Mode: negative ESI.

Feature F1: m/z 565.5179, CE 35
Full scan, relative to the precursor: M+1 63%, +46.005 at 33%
142.118 <0.174>
213.002 <0.186>
217.818 <0.212>
281.247 <0.442> C18H33O2-
283.263 <1.000> C18H35O2-
299.258 <0.273> C18H35O3-
343.299 <0.193>
426.060 <0.209>
565.518 <0.651> precursor
-> Best ion formula, uncertain: C36H69O4-. This scan alone may not settle the call. Elutes at 8.7 min.

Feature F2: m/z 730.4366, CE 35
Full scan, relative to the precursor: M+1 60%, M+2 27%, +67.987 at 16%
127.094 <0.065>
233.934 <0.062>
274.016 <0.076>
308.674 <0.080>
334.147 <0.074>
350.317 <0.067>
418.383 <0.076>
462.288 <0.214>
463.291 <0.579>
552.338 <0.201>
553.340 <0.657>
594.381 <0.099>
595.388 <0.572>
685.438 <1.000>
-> Tentative formulas, best first: C37H64NO13- 0.23. Elutes at 8.7 min.

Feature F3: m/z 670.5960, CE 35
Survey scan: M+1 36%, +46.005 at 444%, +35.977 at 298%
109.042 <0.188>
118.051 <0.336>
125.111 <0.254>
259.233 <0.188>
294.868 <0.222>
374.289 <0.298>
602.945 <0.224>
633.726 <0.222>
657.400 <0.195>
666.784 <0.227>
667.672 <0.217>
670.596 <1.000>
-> Best ion formula, uncertain: C40H80NO6-. This scan alone may not settle the call. Much of the strong signal is not assigned to this ion. Elutes at 8.8 min.

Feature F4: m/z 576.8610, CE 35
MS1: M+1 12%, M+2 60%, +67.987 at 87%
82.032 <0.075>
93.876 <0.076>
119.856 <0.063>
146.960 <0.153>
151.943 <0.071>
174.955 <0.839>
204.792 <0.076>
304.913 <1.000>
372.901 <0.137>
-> Reads as inorganic or metal-containing ion. Elutes at 8.8 min.

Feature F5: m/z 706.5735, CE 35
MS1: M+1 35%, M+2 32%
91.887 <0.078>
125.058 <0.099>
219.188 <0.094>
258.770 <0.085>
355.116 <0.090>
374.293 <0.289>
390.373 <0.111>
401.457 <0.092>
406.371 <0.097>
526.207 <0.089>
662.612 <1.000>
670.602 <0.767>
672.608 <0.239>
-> Best ion formula, uncertain: C40H81ClNO6-. This ion alone may not settle the call. Much of the strong signal is not assigned to this ion. Elutes at 8.8 min.

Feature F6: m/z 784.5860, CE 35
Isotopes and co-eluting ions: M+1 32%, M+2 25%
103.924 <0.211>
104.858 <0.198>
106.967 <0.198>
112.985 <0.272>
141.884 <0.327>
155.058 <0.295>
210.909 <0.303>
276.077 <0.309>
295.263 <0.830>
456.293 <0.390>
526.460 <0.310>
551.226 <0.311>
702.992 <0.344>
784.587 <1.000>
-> Best ion formula, uncertain: C44H83NO8P-. This scan alone may not settle the call. Elutes at 8.8 min.

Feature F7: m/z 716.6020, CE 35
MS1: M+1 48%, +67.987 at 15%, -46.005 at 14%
118.051 <0.098> C4H8NO3-
130.051 <0.098> C5H8NO3-
255.234 <0.057> C16H31O2-
258.992 <0.048>
267.233 <0.087> C17H31O2-
298.345 <0.046> C20H44N-
322.880 <0.044>
338.274 <0.041>
345.705 <0.037>
374.292 <0.353> C20H40NO5-
663.664 <0.053>
670.602 <1.000> C40H80NO6- loss of CH2O2
-> Best ion formula, uncertain: C41H82NO8-. Elutes at 8.8 min.

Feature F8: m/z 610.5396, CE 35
83.082 <0.161>
107.062 <0.216>
124.878 <0.263>
175.978 <0.175>
283.263 <0.575> C18H35O2-
284.266 <0.488>
301.945 <0.174>
308.294 <0.302> C20H38NO-
358.370 <0.200> C22H48NO2-
448.774 <0.194>
449.696 <0.160>
480.296 <0.373>
566.516 <0.506> C35H68NO4- loss of C2H4O
566.550 <1.000> C36H72NO3- loss of CO2
-> The ion is C37H72NO5-. Class: Sphingolipids. This scan alone may not settle the call. Elutes at 8.8 min.

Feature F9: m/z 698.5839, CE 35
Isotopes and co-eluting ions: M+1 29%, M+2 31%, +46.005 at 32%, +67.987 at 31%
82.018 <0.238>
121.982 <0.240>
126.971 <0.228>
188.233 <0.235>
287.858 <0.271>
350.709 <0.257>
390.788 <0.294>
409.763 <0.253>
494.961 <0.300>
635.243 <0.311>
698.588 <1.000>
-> Reads as inorganic or metal-containing ion. Elutes at 8.8 min.

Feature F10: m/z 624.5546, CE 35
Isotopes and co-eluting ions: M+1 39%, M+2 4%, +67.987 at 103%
245.933 <0.097>
308.294 <0.209> C20H38NO-
324.290 <0.128> C20H38NO2-
343.935 <0.095>
377.995 <0.088>
578.550 <1.000> C37H72NO3- loss of CH2O2
580.800 <0.095>
590.901 <0.110>
-> Best ion formula, uncertain: C38H74NO5-. Class: Sphingolipids. Elutes at 8.8 min.

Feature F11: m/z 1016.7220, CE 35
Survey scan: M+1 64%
103.973 <0.049>
125.870 <0.039>
162.913 <0.047>
268.830 <0.051>
276.756 <0.056>
278.083 <0.066> C17H12NO3-
284.082 <0.062>
394.429 <0.058>
608.700 <0.069>
711.842 <0.065>
740.454 <0.069>
970.716 <1.000> C54H100NO13- loss of CH2O2
-> The ion is C55H102NO15-. Class: Sphingolipids. This scan alone may not settle the call. Elutes at 8.8 min.

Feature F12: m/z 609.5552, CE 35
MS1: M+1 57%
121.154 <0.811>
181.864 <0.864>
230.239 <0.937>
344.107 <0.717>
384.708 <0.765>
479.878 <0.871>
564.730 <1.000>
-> Best ion formula, uncertain: C37H73N2O4-. This scan alone may not settle the call. Much of the strong signal is not assigned to this ion. Elutes at 8.8 min.

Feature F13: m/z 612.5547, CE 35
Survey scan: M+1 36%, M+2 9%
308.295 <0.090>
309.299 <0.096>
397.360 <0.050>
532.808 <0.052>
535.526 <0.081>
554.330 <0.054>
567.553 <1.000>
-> Reads as inorganic or metal-containing ion. Elutes at 8.8 min.

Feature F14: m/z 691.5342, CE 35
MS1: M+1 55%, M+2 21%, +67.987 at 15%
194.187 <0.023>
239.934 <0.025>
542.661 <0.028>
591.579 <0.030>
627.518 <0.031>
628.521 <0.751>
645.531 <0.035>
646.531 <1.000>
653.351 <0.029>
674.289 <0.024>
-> Tentative formulas, best first: C38H75O10- 0.27. Elutes at 8.8 min.

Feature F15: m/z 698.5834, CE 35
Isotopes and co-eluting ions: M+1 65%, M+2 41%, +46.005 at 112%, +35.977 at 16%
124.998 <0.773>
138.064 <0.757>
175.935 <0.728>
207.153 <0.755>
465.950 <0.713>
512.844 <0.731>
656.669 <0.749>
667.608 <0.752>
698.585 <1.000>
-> Reads as inorganic or metal-containing ion. Elutes at 8.8 min.

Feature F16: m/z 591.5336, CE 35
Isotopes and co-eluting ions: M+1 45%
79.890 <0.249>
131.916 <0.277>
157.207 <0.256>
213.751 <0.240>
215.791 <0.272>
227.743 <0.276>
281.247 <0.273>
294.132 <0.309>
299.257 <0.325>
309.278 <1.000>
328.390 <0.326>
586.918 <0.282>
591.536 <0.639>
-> Tentatively 9-[(Z)-icos-11-enoyl]oxyoctadecanoic acid, CCCCCCCCC=CCCCCCCCCCC(=O)OC(CCCCCCCCC)CCCCCCCC(=O)O or a related isomer (C38H72O4, [M-H]-). Elutes at 8.8 min.

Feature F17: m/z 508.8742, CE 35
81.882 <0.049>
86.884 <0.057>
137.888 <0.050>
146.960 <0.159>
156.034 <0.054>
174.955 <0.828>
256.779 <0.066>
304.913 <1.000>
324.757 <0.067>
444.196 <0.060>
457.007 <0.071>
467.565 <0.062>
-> Reads as inorganic or metal-containing ion. The spectrum may be mixed. Elutes at 8.8 min.

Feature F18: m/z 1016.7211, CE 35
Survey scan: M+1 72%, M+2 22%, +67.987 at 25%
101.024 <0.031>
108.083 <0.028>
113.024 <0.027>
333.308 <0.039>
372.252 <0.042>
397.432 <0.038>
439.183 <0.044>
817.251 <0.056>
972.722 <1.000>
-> Best ion formula, uncertain: C55H102NO15-. This scan alone may not settle the call. Elutes at 8.8 min.

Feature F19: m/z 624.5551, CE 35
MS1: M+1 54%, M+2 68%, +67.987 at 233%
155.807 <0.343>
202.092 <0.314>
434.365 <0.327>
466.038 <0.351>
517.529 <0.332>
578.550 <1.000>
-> Best ion formula, uncertain: C38H74NO5-. Much of the strong signal is not assigned to this ion. Elutes at 8.9 min.

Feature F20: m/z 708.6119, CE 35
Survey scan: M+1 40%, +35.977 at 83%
86.002 <0.070>
110.103 <0.071>
124.988 <0.095>
143.143 <0.075> C9H19O-
300.303 <0.080>
308.927 <0.111>
334.845 <0.086>
358.259 <0.079> C19H36NO5-
365.052 <0.077>
390.374 <0.139> C26H48NO-
531.410 <0.084>
632.599 <0.170> C41H78NO3- loss of C2H4O3
635.577 <0.082>
662.612 <1.000> C42H80NO4- loss of CH2O2
-> A weak lead: Cer 42:2;O3, C42H81NO4, [M+HCOO]-. Elutes at 8.9 min.

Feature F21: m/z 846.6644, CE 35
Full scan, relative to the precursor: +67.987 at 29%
91.048 <0.047>
115.955 <0.062>
119.081 <0.066>
177.192 <0.082>
177.931 <0.077>
202.058 <0.091> C4H12NO8-
228.287 <0.096>
263.818 <0.085>
270.212 <0.088>
462.169 <0.096>
638.607 <0.531> C40H80NO4-
711.931 <0.096>
786.654 <0.116>
800.659 <1.000> C46H90NO9- loss of CH2O2
-> Best ion formula, uncertain: C47H92NO11-. This scan alone may not settle the call. Elutes at 8.9 min.

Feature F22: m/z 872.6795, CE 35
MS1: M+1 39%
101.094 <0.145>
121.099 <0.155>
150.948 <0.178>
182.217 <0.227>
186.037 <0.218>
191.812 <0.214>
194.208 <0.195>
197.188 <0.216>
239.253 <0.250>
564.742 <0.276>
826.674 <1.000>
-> Best ion formula, uncertain: C49H94NO11-. Much of the strong signal is not assigned to this ion. Elutes at 8.9 min.

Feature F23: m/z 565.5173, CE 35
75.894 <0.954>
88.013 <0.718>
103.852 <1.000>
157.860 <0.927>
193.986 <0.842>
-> Reads as inorganic or metal-containing ion. Elutes at 8.9 min.

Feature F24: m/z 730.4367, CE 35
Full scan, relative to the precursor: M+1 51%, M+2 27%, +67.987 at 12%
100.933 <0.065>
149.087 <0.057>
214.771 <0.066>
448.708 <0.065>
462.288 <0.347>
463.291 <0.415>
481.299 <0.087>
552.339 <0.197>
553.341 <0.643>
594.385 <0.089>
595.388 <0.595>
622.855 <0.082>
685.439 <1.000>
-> Tentative formulas, best first: C37H64NO13- 0.28. Elutes at 8.9 min.

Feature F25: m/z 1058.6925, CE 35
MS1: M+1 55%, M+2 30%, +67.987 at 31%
112.985 <0.809> C2H2NaO4-
145.053 <0.264>
182.898 <0.302>
219.118 <0.385> C17H15-
279.310 <0.270>
289.070 <0.297>
761.025 <0.371>
832.596 <0.366>
944.701 <1.000>
-> Best ion formula, uncertain: C54H101NNaO17-. This ion alone may not settle the call. Elutes at 8.9 min.

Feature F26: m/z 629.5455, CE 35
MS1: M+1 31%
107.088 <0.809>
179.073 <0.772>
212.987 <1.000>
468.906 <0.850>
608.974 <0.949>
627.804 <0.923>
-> Reads as inorganic or metal-containing ion. Elutes at 8.9 min.

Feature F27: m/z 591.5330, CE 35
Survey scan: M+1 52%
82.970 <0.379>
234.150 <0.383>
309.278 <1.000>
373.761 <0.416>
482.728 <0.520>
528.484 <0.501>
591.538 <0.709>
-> Best ion formula, uncertain: C38H71O4-. Elutes at 8.9 min.

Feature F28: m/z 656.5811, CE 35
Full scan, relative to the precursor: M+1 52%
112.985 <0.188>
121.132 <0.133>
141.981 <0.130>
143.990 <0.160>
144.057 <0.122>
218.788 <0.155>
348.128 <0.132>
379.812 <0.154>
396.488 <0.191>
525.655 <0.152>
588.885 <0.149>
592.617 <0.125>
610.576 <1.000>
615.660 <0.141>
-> Best ion formula, uncertain: C39H78NO6-. Much of the strong signal is not assigned to this ion. Elutes at 8.9 min.

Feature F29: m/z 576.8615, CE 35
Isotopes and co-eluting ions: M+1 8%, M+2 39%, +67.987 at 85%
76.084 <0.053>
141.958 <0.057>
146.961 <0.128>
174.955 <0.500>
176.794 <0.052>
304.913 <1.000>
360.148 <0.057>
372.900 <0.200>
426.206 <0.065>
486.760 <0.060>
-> Reads as inorganic or metal-containing ion. Elutes at 8.9 min.

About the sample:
Organism or sample type: Homo sapiens
Acquired on: Obitrap ID-X Tribrid
Material: tibial bone
Method: HILIC, negative ESI, metabolomics
Clinical group: deceased body donor
Decomposition stage: Skeletonised
Time: 790 days post-mortem
Project: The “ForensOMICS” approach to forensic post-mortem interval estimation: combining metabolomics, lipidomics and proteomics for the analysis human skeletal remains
